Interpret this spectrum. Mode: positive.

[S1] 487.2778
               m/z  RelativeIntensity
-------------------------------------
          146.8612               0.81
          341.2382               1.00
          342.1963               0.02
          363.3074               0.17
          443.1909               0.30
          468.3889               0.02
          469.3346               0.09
Ion formula probably C23H45NaO7P+. This scan alone may not settle the call. Eluted at 9.1 min.

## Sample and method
Organism: Homo sapiens
Instrument: LTQ Velos ETD
Run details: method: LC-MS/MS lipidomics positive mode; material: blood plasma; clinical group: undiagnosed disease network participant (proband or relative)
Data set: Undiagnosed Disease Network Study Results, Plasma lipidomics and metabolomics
